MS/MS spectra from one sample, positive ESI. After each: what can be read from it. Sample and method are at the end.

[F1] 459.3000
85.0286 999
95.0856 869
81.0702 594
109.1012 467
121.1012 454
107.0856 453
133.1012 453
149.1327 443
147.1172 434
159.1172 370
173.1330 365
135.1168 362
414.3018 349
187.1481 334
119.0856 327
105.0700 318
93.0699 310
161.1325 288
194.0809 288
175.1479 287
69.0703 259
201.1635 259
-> By mass alone: 173.1330 C13H17+, 161.1325 C12H17+, 159.1172 C12H15+, 149.1327 C11H17+, 147.1172 C11H15+, 135.1168 C10H15+, 133.1012 C10H13+, 121.1012 C9H13+, 119.0856 C9H11+, 109.1012 C8H13+, 107.0856 C8H11+, 105.0700 C8H9+, 95.0856 C7H11+, 93.0699 C7H9+, 85.0286 C4H5O2+, 81.0702 C6H9+, 69.0703 C5H9+. Formula candidates: C30H39N2O2+ 0.29. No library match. tR 4.4 min.

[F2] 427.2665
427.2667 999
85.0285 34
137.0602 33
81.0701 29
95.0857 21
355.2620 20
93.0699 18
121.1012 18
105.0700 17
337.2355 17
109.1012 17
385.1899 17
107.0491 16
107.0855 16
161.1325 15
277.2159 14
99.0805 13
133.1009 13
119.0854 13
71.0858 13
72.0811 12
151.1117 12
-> By mass alone: 161.1325 C12H17+, 133.1009 C10H13+, 121.1012 C9H13+, 119.0854 C9H11+, 109.1012 C8H13+, 107.0855 C8H11+, 105.0700 C8H9+, 95.0857 C7H11+, 93.0699 C7H9+, 85.0285 C4H5O2+, 81.0701 C6H9+, 72.0811 C4H10N+, 71.0858 C5H11+. No formula scored well. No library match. tR 3.7 min.

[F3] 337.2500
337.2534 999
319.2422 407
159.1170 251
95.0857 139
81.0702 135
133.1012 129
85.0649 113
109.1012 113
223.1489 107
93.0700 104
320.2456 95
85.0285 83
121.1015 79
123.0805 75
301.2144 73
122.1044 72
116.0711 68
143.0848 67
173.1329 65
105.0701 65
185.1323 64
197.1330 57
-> Ion formula probably C24H33O+. This scan alone may not settle the call. Confidence 0.74. tR 3.9 min.
Annotated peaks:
  81.0702: C6H9+
  85.0649: C5H9O+
  93.0700: C7H9+
  95.0857: C7H11+
  105.0701: C8H9+
  109.1012: C8H13+
  121.1015: C9H13+
  123.0805: C8H11O+
  133.1012: C10H13+
  143.0848: C11H11+
  159.1170: C12H15+
  173.1329: C13H17+
  185.1323: C14H17+
  197.1330: C15H17+
  223.1489: C17H19+
  319.2422: C24H31+ (loss of H2O)
  337.2534: precursor

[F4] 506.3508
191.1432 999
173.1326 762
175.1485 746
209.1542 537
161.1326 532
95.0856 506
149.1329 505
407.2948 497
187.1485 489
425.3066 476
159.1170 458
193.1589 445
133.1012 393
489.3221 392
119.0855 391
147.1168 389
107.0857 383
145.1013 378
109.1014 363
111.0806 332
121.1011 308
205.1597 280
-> By mass alone: 173.1326 C13H17+, 161.1326 C12H17+, 159.1170 C12H15+, 149.1329 C11H17+, 147.1168 C11H15+, 145.1013 C11H13+, 133.1012 C10H13+, 121.1011 C9H13+, 119.0855 C9H11+, 109.1014 C8H13+, 107.0857 C8H11+, 95.0856 C7H11+. Formula candidates: C29H48NO6+ 0.27. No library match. tR 4.0 min.

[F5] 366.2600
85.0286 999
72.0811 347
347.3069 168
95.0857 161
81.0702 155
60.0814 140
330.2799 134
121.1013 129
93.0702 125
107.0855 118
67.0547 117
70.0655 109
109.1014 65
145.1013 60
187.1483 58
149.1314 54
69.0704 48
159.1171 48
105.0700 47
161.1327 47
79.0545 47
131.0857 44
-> By mass alone: 145.1013 C11H13+, 121.1013 C9H13+, 109.1014 C8H13+, 107.0855 C8H11+, 95.0857 C7H11+, 93.0702 C7H9+, 85.0286 C4H5O2+, 81.0702 C6H9+, 72.0811 C4H10N+, 70.0655 C4H8N+, 67.0547 C5H7+, 60.0814 C3H10N+. Formula candidates: C16H36N3O6+ 0.13. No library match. tR 4.3 min.

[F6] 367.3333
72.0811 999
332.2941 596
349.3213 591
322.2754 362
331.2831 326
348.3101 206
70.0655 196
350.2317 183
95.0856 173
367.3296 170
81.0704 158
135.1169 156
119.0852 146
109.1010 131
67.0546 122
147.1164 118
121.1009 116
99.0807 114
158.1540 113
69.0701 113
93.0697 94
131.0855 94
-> Tentatively the lipid FA 18:2;O amide of putrescine (C22H42N2O2, [M+H]+). This scan alone may not settle the call. Confidence 0.70. tR 4.2 min.
Annotated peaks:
  67.0546: C5H7+
  69.0701: C5H9+
  70.0655: C4H8N+
  72.0811: C4H10N+
  81.0704: C6H9+
  93.0697: C7H9+
  95.0856: C7H11+
  99.0807: C6H11O+
  109.1010: C8H13+
  119.0852: C9H11+
  121.1009: C9H13+
  131.0855: C10H11+
  135.1169: C10H15+
  147.1164: C11H15+
  158.1540: C9H20NO+
  322.2754: C20H36NO2+ (loss of C2H7N)
  332.2941: C22H38NO+ (loss of H2O + NH3)
  349.3213: C22H41N2O+ (loss of H2O)
  367.3296: precursor

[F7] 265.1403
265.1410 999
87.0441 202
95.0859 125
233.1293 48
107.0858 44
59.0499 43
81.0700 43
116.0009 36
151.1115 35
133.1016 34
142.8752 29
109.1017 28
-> Tentatively the lipid FA 12:2;O2 methyl ester (C13H22O4, [M+Na]+). This ion alone may not settle the call. Confidence 0.50. tR 4.4 min.
Annotated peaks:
  59.0499: C3H7O+
  81.0700: C6H9+
  87.0441: C4H7O2+
  95.0859: C7H11+
  107.0858: C8H11+
  109.1017: C8H13+
  133.1016: C10H13+
  151.1115: C10H15O+
  265.1410: precursor

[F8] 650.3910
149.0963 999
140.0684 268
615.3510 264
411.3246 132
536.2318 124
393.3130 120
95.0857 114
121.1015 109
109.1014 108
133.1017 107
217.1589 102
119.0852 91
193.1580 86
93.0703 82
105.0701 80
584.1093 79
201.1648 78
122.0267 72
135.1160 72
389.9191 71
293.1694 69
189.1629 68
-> Ion formula probably C35H56NO10+. Confidence 0.55. tR 4.4 min.
Annotated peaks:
  93.0703: C7H9+
  95.0857: C7H11+
  105.0701: C8H9+
  109.1014: C8H13+
  119.0852: C9H11+
  121.1015: C9H13+
  133.1017: C10H13+
  135.1160: C10H15+
  149.0963: C10H13O+
  189.1629: C14H21+
  193.1580: C13H21O+
  201.1648: C15H21+
  217.1589: C15H21O+
  393.3130: C28H41O+
  411.3246: C28H43O2+
  615.3510: C35H51O9+ (loss of H2O + NH3)

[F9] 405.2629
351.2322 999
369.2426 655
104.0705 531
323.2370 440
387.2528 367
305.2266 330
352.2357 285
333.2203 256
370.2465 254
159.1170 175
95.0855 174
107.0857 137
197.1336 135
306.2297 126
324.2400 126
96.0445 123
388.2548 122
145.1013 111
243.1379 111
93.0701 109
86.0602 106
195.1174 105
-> C24H37O5+; most likely C24H36O5 as [M+H]+. No structure assigned. Class: Steroids and steroid derivatives. Confidence 0.96. tR 3.7 min.
Candidates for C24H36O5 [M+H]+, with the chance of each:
  3alpha,11-Dihydroxy-12-oxo-5beta-chol-9(11)-en-24-oic Acid, CC(CCC(=O)O)C1CCC2C3CCC4CC(O)CCC4(C)C3=C(O)C(=O)C12C, p=0.18
  7beta-hydroxy-3,12-dioxo-5beta-cholan-24-oate, CC(CCC(=O)O)C1CCC2C3C(O)CC4CC(=O)CCC4(C)C3CC(=O)C12C, p=0.12
  none of these, p=0.70
Annotated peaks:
  93.0701: C7H9+
  95.0855: C7H11+
  107.0857: C8H11+
  145.1013: C11H13+
  159.1170: C12H15+
  195.1174: C15H15+
  197.1336: C15H17+
  243.1379: C16H19O2+
  305.2266: C23H29+
  323.2370: C23H31O+ (loss of CH6O4)
  333.2203: C24H29O+ (loss of H8O4)
  351.2322: C24H31O2+ (loss of 3 H2O)
  369.2426: C24H33O3+ (loss of 2 H2O)
  387.2528: C24H35O4+ (loss of H2O)

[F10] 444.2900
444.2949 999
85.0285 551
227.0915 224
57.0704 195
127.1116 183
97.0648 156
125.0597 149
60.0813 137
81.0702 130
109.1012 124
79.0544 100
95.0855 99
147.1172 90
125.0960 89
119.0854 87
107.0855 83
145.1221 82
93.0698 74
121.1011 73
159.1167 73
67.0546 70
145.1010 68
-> Ion formula probably C21H43NNaO7+. This ion alone may not settle the call. Confidence 0.56. tR 3.8 min.
Annotated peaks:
  57.0704: C4H9+
  60.0813: C3H10N+
  67.0546: C5H7+
  79.0544: C6H7+
  81.0702: C6H9+
  85.0285: C4H5O2+
  93.0698: C7H9+
  95.0855: C7H11+
  97.0648: C6H9O+
  107.0855: C8H11+
  109.1012: C8H13+
  119.0854: C9H11+
  121.1011: C9H13+
  125.0597: C7H9O2+
  125.0960: C8H13O+
  127.1116: C8H15O+
  145.1010: C11H13+
  145.1221: C8H17O2+
  147.1172: C11H15+
  159.1167: C12H15+
  227.0915: C11H15O5+
  444.2949: precursor

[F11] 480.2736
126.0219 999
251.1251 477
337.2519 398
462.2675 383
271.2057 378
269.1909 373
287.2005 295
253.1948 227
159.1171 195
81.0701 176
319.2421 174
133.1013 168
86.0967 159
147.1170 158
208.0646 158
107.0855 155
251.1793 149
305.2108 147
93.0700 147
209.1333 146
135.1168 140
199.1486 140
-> By mass alone: 159.1171 C12H15+, 147.1170 C11H15+, 135.1168 C10H15+, 133.1013 C10H13+, 107.0855 C8H11+, 93.0700 C7H9+, 86.0967 C5H12N+, 81.0701 C6H9+. No formula scored well. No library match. tR 3.5 min.

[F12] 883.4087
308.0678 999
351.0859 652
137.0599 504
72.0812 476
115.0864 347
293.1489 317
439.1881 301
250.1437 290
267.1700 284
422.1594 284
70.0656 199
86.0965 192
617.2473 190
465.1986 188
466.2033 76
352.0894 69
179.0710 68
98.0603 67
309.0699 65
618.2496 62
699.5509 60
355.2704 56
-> By mass alone: 115.0864 C5H11N2O+, 86.0965 C5H12N+, 72.0812 C4H10N+, 70.0656 C4H8N+. No formula scored well. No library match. tR 3.7 min.

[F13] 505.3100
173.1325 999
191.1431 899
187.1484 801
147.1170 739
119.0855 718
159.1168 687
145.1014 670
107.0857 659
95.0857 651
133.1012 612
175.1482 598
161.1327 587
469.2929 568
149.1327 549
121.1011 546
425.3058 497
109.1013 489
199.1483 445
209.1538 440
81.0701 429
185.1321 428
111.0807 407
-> By mass alone: 173.1325 C13H17+, 161.1327 C12H17+, 159.1168 C12H15+, 149.1327 C11H17+, 147.1170 C11H15+, 145.1014 C11H13+, 133.1012 C10H13+, 121.1011 C9H13+, 119.0855 C9H11+, 109.1013 C8H13+, 107.0857 C8H11+, 95.0857 C7H11+, 81.0701 C6H9+. Formula candidates: C28H45N2O4S+ 0.18. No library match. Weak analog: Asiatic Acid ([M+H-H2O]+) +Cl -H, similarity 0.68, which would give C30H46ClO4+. tR 3.9 min.

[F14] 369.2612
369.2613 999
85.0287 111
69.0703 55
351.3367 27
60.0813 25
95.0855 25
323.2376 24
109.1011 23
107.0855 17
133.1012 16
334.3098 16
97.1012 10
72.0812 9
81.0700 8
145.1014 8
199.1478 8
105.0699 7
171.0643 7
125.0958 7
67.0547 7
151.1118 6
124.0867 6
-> Ion formula probably C21H37O5+. This ion alone may not settle the call. Confidence 0.59. tR 4.4 min.
Annotated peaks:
  67.0547: C5H7+
  69.0703: C5H9+
  81.0700: C6H9+
  85.0287: C4H5O2+
  95.0855: C7H11+
  97.1012: C7H13+
  105.0699: C8H9+
  107.0855: C8H11+
  109.1011: C8H13+
  125.0958: C8H13O+
  133.1012: C10H13+
  145.1014: C11H13+
  151.1118: C10H15O+
  171.0643: C8H11O4+
  199.1478: C15H19+
  369.2613: precursor

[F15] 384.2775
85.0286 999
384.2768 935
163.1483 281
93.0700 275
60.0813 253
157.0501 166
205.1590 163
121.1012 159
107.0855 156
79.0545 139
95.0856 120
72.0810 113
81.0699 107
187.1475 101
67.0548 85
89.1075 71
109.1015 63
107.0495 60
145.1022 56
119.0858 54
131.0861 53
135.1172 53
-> By mass alone: 163.1483 C12H19+, 145.1022 C11H13+, 135.1172 C10H15+, 131.0861 C10H11+, 121.1012 C9H13+, 119.0858 C9H11+, 109.1015 C8H13+, 107.0855 C8H11+, 95.0856 C7H11+, 93.0700 C7H9+, 89.1075 C4H13N2+, 85.0286 C4H5O2+, 81.0699 C6H9+, 79.0545 C6H7+, 72.0810 C4H10N+, 67.0548 C5H7+, 60.0813 C3H10N+. No formula scored well. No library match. tR 3.8 min.

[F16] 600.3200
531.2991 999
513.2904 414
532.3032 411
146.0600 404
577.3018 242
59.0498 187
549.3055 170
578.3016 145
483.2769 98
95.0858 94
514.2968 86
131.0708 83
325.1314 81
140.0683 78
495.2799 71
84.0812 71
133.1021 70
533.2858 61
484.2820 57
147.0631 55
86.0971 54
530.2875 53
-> By mass alone: 133.1021 C10H13+, 131.0708 C6H11O3+, 95.0858 C7H11+, 86.0971 C5H12N+, 84.0812 C5H10N+, 59.0498 C3H7O+. No formula scored well. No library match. tR 4.4 min.

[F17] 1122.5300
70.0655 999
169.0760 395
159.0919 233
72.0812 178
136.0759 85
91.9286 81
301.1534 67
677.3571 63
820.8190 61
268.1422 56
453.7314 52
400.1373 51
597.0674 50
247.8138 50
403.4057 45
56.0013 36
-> By mass alone: 72.0812 C4H10N+, 70.0655 C4H8N+. No formula scored well. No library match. tR 3.6 min.

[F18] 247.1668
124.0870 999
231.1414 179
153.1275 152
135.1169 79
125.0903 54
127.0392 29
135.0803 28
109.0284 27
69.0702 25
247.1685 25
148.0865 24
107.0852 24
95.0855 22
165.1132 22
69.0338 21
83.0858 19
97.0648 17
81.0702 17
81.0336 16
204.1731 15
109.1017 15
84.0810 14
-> Ion formula probably C12H19N6+. This scan alone may not settle the call. Confidence 0.88. tR 3.5 min.
Annotated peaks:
  124.0870: C6H10N3+
  247.1685: precursor

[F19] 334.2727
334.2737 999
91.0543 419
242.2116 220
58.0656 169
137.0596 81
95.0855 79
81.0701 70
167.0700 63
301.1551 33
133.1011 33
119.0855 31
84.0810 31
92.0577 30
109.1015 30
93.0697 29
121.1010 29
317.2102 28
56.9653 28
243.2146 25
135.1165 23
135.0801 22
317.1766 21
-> C21H36NO2+; most likely C21H36NO2 as [M]+. No structure assigned. Class: Benzene and substituted derivatives. Confidence 0.89. tR 3.8 min.
Candidates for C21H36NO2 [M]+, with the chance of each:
  C[N+](C)(CCCCCCCCCCCC(=O)O)Cc1ccccc1 (in silico), p=0.22
  none of these, p=0.78
Annotated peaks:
  58.0656: C3H8N+
  81.0701: C6H9+
  84.0810: C5H10N+
  91.0543: C7H7+
  93.0697: C7H9+
  95.0855: C7H11+
  109.1015: C8H13+
  119.0855: C9H11+
  121.1010: C9H13+
  133.1011: C10H13+
  135.0801: C9H11O+
  135.1165: C10H15+
  137.0596: C8H9O2+
  242.2116: C14H28NO2+ (loss of C7H8)
  334.2737: precursor

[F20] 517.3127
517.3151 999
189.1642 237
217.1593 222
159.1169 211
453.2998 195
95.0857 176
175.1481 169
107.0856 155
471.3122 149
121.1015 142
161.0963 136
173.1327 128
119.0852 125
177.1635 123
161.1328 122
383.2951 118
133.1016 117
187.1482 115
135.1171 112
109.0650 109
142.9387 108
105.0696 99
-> C30H45O7+; most likely C30H44O7 as [M+H]+. No structure assigned. This scan alone may not settle the call. Confidence 0.73. tR 4.2 min.
Annotated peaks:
  95.0857: C7H11+
  105.0696: C8H9+
  107.0856: C8H11+
  109.0650: C7H9O+
  119.0852: C9H11+
  121.1015: C9H13+
  133.1016: C10H13+
  135.1171: C10H15+
  159.1169: C12H15+
  161.0963: C11H13O+
  161.1328: C12H17+
  173.1327: C13H17+
  175.1481: C13H19+
  177.1635: C13H21+
  187.1482: C14H19+
  189.1642: C14H21+
  217.1593: C15H21O+
  383.2951: C26H39O2+
  453.2998: C29H41O4+ (loss of CH2O2 + H2O)
  471.3122: C29H43O5+ (loss of CH2O2)
  517.3151: precursor

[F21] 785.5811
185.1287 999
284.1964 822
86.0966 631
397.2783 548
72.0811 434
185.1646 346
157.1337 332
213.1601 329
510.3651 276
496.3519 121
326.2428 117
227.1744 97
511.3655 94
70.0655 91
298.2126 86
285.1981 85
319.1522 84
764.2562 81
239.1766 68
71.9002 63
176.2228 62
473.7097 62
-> By mass alone: 86.0966 C5H12N+, 72.0811 C4H10N+, 70.0655 C4H8N+. No formula scored well. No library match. tR 3.6 min.

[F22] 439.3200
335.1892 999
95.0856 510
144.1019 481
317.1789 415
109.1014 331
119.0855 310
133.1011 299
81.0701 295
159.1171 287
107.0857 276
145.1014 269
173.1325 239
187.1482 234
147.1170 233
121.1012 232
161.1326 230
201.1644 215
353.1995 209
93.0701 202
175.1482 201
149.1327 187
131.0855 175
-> Ion formula probably C29H43O3+. Confidence 0.74. tR 4.2 min.
Annotated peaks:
  81.0701: C6H9+
  93.0701: C7H9+
  95.0856: C7H11+
  107.0857: C8H11+
  109.1014: C8H13+
  119.0855: C9H11+
  121.1012: C9H13+
  131.0855: C10H11+
  133.1011: C10H13+
  145.1014: C11H13+
  147.1170: C11H15+
  149.1327: C11H17+
  159.1171: C12H15+
  161.1326: C12H17+
  173.1325: C13H17+
  175.1482: C13H19+
  187.1482: C14H19+
  201.1644: C15H21+

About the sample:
Sample origin: Mus musculus
Mass spectrometer: Q Exactive
Preparation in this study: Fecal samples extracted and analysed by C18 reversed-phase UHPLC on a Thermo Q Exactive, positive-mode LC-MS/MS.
Sample metadata: latitude and longitude as deposited: 42.06 N, 87.67 W; treatment: sleep disruption; strain: C57BL/6N; material: feces; method: C18 RP UHPLC, Q Exactive, positive mode; medium: regular chow diet; time: day 4 of sleep disruption
Data set: ONR MouseStudy
Accession: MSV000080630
